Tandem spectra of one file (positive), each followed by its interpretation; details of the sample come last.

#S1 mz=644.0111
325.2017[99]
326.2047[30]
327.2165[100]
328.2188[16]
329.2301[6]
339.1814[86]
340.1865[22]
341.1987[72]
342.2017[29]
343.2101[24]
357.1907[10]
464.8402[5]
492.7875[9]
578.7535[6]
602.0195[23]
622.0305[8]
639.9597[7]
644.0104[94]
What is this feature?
Reads as inorganic or metal-containing ion. This scan alone may not settle the call. Estimated probability 0.78. Elutes at 0.0 min.

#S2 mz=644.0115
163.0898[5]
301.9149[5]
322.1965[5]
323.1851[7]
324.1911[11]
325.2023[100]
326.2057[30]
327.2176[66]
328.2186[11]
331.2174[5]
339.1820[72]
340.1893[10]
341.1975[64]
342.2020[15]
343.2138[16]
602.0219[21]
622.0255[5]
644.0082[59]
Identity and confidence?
Reads as inorganic or metal-containing ion. This scan alone may not settle the call. Estimated probability 0.78. Elutes at 0.0 min.

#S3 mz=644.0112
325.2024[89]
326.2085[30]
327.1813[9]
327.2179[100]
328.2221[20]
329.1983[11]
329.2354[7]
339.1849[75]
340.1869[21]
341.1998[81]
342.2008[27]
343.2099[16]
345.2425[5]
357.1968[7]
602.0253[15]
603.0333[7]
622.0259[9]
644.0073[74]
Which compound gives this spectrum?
Reads as inorganic or metal-containing ion. This scan alone may not settle the call. Estimated probability 0.78. Elutes at 0.1 min.

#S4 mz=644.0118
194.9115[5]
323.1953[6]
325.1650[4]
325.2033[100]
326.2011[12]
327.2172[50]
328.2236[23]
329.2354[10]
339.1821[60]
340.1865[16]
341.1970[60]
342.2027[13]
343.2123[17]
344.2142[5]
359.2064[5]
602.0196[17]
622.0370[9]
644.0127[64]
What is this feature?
Reads as inorganic or metal-containing ion. This scan alone may not settle the call. Estimated probability 0.78. Elutes at 0.1 min.

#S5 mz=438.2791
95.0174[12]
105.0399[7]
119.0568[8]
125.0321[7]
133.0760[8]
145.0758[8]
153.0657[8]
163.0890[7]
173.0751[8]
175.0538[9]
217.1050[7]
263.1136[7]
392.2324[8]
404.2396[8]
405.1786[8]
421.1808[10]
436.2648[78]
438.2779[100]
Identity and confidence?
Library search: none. No confident formula. Small ions: 153.0657 C7H9N2O2+. Elutes at 0.4 min.

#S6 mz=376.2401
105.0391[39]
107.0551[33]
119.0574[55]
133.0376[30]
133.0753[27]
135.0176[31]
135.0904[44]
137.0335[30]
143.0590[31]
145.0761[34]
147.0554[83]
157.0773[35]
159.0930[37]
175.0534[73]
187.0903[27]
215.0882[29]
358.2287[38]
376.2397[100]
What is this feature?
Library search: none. No confident formula. Losses from the precursor: H2O to 358.2287. Elutes at 0.4 min.

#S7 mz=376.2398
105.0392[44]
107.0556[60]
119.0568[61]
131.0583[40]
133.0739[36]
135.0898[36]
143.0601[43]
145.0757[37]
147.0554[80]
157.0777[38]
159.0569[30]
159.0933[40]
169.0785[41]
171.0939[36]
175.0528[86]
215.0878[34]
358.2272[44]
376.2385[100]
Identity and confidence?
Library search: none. No confident formula. Elutes at 0.5 min.

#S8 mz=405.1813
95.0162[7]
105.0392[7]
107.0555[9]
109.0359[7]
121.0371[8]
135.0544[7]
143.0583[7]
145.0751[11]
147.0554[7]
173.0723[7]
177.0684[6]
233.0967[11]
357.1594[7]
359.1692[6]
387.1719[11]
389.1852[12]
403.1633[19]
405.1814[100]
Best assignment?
Likely formula C24H24N2O4 ([M+H]+, ion C24H25N2O4+). Elutes at 0.5 min.

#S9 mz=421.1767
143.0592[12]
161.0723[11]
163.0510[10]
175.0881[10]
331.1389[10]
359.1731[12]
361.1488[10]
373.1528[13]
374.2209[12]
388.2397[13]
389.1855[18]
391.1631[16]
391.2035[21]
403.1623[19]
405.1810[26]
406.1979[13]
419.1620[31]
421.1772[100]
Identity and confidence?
Tentative composition C24H25N2O5+. This scan alone may not settle the call. Elutes at 0.5 min.

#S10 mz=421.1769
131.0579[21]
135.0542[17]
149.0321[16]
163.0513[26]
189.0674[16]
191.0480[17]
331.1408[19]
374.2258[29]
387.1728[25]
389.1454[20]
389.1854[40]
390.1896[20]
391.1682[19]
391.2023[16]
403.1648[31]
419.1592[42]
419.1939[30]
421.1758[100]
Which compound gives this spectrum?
Tentative composition C24H25N2O5+. This scan alone may not settle the call. Elutes at 0.5 min.

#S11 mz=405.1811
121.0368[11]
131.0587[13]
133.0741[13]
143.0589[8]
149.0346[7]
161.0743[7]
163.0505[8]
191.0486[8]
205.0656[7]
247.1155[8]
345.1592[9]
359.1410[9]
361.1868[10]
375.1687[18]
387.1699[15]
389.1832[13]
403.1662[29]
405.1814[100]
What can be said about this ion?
Tentative composition C24H25N2O4+. This scan alone may not settle the call. Elutes at 0.6 min.

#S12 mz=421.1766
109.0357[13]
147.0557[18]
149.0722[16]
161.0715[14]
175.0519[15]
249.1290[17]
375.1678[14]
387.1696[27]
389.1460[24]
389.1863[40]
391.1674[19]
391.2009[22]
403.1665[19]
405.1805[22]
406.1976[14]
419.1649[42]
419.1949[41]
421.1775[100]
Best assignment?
Tentative composition C24H25N2O5+. This scan alone may not settle the call. Elutes at 0.6 min.

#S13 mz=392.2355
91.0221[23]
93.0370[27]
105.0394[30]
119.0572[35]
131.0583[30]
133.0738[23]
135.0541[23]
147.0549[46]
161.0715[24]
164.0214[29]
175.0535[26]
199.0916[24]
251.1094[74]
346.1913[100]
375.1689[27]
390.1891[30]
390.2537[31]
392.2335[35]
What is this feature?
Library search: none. No confident formula. Elutes at 0.6 min.

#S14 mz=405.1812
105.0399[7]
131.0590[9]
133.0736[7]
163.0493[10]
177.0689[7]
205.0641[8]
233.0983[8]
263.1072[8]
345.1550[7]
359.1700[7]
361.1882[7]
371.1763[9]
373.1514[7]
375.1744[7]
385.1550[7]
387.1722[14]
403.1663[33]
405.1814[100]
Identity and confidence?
Tentative composition C24H25N2O4+. This scan alone may not settle the call. Elutes at 0.6 min.

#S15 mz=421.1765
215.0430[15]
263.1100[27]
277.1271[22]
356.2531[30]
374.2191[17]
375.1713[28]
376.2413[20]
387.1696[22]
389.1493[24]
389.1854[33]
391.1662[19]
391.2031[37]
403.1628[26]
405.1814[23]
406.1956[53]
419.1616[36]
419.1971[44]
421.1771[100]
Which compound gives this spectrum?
Tentative composition C24H25N2O5+. Elutes at 0.6 min.

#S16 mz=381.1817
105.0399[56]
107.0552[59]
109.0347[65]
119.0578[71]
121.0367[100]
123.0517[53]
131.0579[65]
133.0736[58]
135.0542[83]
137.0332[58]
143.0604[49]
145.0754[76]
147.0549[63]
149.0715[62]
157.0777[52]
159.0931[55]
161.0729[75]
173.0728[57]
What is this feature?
The ion is C22H25N2O4+. This scan alone may not settle the call. Elutes at 0.7 min.

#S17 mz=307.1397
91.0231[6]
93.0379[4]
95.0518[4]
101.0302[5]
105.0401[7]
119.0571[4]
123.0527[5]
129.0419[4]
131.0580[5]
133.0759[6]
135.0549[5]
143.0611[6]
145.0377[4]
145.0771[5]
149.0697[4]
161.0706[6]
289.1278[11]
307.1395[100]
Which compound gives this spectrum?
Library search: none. No confident formula. Losses from the precursor: H2O to 289.1278. Elutes at 0.7 min.

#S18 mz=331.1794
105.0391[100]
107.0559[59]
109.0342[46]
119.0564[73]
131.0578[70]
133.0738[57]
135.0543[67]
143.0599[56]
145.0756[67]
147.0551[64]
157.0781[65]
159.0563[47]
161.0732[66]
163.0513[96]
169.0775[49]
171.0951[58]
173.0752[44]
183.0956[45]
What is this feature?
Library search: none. No confident formula. Elutes at 0.7 min.

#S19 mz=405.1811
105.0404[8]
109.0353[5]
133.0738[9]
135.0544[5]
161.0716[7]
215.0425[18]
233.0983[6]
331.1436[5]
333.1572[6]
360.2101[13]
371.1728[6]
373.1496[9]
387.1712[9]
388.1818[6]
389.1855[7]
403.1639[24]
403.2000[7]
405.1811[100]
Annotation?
Tentative composition C24H25N2O4+. This scan alone may not settle the call. Elutes at 0.7 min.

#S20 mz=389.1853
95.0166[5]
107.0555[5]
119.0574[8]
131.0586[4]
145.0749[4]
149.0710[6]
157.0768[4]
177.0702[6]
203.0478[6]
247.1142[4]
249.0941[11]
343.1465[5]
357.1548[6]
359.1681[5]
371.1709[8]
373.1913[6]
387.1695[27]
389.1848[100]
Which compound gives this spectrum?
Tentative composition C24H25N2O3+. May be an in-source fragment. Elutes at 0.7 min.

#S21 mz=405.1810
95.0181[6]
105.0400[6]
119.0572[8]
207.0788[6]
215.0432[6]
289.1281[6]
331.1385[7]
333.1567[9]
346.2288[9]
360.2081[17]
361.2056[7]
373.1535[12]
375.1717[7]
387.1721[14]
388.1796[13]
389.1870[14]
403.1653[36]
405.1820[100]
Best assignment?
Tentative composition C24H25N2O4+. Elutes at 0.7 min.

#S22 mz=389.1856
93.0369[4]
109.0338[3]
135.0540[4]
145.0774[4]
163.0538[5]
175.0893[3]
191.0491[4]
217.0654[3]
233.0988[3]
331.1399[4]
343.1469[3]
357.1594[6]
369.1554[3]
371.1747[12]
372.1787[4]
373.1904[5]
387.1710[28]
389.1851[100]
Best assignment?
Tentative composition C24H25N2O3+. May be an in-source fragment. Elutes at 0.7 min.

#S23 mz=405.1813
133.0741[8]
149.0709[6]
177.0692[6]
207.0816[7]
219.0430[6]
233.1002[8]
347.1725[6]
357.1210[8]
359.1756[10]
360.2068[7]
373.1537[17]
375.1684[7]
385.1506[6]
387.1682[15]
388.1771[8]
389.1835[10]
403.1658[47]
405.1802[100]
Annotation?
Tentative composition C24H25N2O4+. Elutes at 0.7 min.

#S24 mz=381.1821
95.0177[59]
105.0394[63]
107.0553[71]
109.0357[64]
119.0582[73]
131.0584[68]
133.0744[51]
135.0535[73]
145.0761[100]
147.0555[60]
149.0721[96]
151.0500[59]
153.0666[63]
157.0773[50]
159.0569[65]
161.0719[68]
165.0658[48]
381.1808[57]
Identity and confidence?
Tentative composition C22H25N2O4+. This scan alone may not settle the call. Elutes at 0.8 min.

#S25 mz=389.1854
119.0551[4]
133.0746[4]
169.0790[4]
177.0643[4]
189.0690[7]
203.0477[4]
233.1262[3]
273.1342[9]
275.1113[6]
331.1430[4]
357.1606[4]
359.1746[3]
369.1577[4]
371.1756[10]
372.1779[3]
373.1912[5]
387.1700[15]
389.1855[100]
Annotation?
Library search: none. No confident formula. Losses from the precursor: CH2O to 359.1746. Elutes at 0.8 min.

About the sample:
Sample origin: Sarcophyton glaucum
MS platform: maXis
Preparation in this study: Dried coral extracted with dichloromethane-methanol (1:1); internal standard added; reverse-phase C18 LC, ESI positive, maXis QTOF.
Sample metadata: genotype: clade D; material: soft coral tissue, dried; latitude and longitude as deposited: 7.54 N, 134.47 E; extract: dichloromethane-methanol (1:1); method: C18 reverse phase, ESI positive, maXis
Dataset: Sarcophyton coral samples from Palau
